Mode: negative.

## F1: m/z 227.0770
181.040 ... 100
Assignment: Ion formula C7H15O8-; adduct and structure open. Another ion of the same compound would help confirm this. Much of the strong signal is not assigned to this ion. The spectrum may be mixed. It comes off at 1204 s. Collision energy 35.

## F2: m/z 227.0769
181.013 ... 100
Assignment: Ion formula C7H15O8-; adduct and structure open. Another ion of the same compound would help confirm this. Much of the strong signal is not assigned to this ion. The spectrum may be mixed. It comes off at 1157 s. Collision energy 35.

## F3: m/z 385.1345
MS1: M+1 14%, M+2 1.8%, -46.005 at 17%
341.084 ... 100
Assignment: Ion formula probably C14H25O12-. This scan alone may not settle the call. Much of the strong signal is not assigned to this ion. It comes off at 1166 s. Collision energy 35.

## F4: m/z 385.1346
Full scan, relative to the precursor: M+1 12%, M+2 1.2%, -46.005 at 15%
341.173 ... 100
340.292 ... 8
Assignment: Ion formula probably C14H25O12-. This scan alone may not settle the call. Much of the strong signal is not assigned to this ion. It comes off at 1164 s. Collision energy 35.

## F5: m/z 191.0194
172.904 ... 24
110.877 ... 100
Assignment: Likely inorganic or metal-containing ion. This scan alone may not settle the call. Estimated probability 0.78. The spectrum may be mixed. It comes off at 1209 s. Collision energy 35.

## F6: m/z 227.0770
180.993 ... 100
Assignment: Ion formula C7H15O8-; adduct and structure open. Another ion of the same compound would help confirm this. Much of the strong signal is not assigned to this ion. The spectrum may be mixed. It comes off at 1194 s. Collision energy 35.

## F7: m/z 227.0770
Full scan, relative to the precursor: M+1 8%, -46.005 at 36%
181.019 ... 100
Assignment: Ion formula C7H15O8-; adduct and structure open. Another ion of the same compound would help confirm this. Much of the strong signal is not assigned to this ion. It comes off at 1175 s. Collision energy 35.

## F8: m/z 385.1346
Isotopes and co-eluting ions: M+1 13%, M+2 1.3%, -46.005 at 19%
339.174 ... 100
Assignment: Ion formula probably C14H25O12-. This scan alone may not settle the call. Much of the strong signal is not assigned to this ion. It comes off at 1151 s. Collision energy 35.

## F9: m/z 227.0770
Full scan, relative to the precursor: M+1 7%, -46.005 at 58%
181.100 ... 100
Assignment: Ion formula C7H15O8-; adduct and structure open. Another ion of the same compound would help confirm this. Much of the strong signal is not assigned to this ion. It comes off at 1132 s. Collision energy 35.

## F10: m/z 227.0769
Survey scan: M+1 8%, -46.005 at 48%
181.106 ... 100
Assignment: Ion formula C7H15O8-; adduct and structure open. Another ion of the same compound would help confirm this. Much of the strong signal is not assigned to this ion. It comes off at 1187 s. Collision energy 35.

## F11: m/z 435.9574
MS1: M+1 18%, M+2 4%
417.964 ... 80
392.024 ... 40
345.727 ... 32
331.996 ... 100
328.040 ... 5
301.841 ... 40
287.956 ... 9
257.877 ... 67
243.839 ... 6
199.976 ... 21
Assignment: Likely inorganic or metal-containing ion. Estimated probability 0.65. It comes off at 1215 s. Collision energy 35.

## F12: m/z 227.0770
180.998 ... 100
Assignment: Ion formula C7H15O8-; adduct and structure open. Another ion of the same compound would help confirm this. Much of the strong signal is not assigned to this ion. The spectrum may be mixed. It comes off at 1170 s. Collision energy 35.

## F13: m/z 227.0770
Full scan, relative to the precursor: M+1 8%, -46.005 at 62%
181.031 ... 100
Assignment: Ion formula C7H15O8-; adduct and structure open. Another ion of the same compound would help confirm this. Much of the strong signal is not assigned to this ion. It comes off at 1154 s. Collision energy 35.

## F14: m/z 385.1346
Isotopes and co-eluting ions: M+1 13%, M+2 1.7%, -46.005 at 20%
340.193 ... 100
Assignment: Ion formula probably C14H25O12-. This scan alone may not settle the call. Much of the strong signal is not assigned to this ion. It comes off at 1155 s. Collision energy 35.

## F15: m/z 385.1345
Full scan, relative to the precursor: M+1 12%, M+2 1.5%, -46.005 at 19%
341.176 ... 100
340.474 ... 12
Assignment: Ion formula probably C14H25O12-. This scan alone may not settle the call. Much of the strong signal is not assigned to this ion. It comes off at 1156 s. Collision energy 35.

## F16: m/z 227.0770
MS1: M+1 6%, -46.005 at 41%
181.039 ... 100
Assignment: Ion formula C7H15O8-; adduct and structure open. Another ion of the same compound would help confirm this. Much of the strong signal is not assigned to this ion. It comes off at 1199 s. Collision energy 35.

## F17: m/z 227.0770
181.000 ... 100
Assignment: Ion formula C7H15O8-; adduct and structure open. Another ion of the same compound would help confirm this. Much of the strong signal is not assigned to this ion. The spectrum may be mixed. It comes off at 1185 s. Collision energy 35.

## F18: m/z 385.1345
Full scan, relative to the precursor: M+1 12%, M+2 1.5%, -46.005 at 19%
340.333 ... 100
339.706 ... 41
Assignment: Ion formula probably C14H25O12-. This scan alone may not settle the call. Much of the strong signal is not assigned to this ion. It comes off at 1157 s. Collision energy 35.

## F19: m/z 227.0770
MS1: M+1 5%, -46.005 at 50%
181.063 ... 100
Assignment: Ion formula C7H15O8-; adduct and structure open. Another ion of the same compound would help confirm this. Much of the strong signal is not assigned to this ion. It comes off at 1139 s. Collision energy 35.

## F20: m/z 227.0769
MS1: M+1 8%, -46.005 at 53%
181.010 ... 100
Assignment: Ion formula C7H15O8-; adduct and structure open. Another ion of the same compound would help confirm this. Much of the strong signal is not assigned to this ion. It comes off at 1134 s. Collision energy 35.

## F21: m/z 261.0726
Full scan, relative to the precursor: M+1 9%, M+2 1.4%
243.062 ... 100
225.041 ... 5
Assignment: Ion formula probably C9H13N2O7-. Class: Carboxylic acids and derivatives. Estimated probability 0.72. It comes off at 1205 s. Collision energy 35.
Assigned peaks: 243.062 = C9H11N2O6- (loss of H2O)
Structure candidates for C9H14N2O7 [M-H]-, most likely first: Glutamylaspartate, NC(CCC(=O)NC(CC(=O)O)C(=O)O)C(=O)O: 18% | NC(CCC(=O)O)C(=O)NC(CC(=O)O)C(=O)O: 7% | Asp-Glu, NC(CC(=O)O)C(=O)NC(CCC(=O)O)C(=O)O: 6% | something else: 69%

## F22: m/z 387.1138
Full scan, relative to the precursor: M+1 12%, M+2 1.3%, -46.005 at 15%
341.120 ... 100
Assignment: Ion formula probably C13H23O13-. This scan alone may not settle the call. Much of the strong signal is not assigned to this ion. It comes off at 1131 s. Collision energy 35.

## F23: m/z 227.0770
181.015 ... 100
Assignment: Ion formula C7H15O8-; adduct and structure open. Another ion of the same compound would help confirm this. Much of the strong signal is not assigned to this ion. The spectrum may be mixed. It comes off at 1167 s. Collision energy 35.

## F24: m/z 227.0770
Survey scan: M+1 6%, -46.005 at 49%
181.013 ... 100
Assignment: Ion formula C7H15O8-; adduct and structure open. Another ion of the same compound would help confirm this. Much of the strong signal is not assigned to this ion. It comes off at 1151 s. Collision energy 35.

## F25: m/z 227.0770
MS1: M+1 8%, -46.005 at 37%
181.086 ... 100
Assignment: Ion formula C7H15O8-; adduct and structure open. Another ion of the same compound would help confirm this. Much of the strong signal is not assigned to this ion. It comes off at 1197 s. Collision energy 35.

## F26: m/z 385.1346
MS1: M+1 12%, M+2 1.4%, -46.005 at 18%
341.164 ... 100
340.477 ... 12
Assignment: Ion formula probably C14H25O12-. This scan alone may not settle the call. Much of the strong signal is not assigned to this ion. It comes off at 1159 s. Collision energy 35.

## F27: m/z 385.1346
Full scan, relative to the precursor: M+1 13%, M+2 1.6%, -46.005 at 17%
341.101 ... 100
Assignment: Ion formula probably C14H25O12-. This scan alone may not settle the call. Much of the strong signal is not assigned to this ion. It comes off at 1169 s. Collision energy 35.

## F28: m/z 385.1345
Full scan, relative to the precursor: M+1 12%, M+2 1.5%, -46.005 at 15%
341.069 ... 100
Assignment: Ion formula probably C14H25O12-. This scan alone may not settle the call. It comes off at 1161 s. Collision energy 35.

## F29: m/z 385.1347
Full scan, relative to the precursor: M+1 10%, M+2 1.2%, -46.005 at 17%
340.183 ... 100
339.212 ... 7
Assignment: Ion formula probably C14H25O12-. Another ion of the same compound would help confirm this. Much of the strong signal is not assigned to this ion. It comes off at 1294 s. Collision energy 35.

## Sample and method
Listed for the study as a whole: Petroselinum crispum, blank sample
Acquired on: LTQ-FT (Thermo Fisher Scientific)
This injection: tissue: root; organism: Petroselinum crispum; cultivar: Paramount; treatment: cultivation shelf grown
Data set: LC-MS analysis of parsley
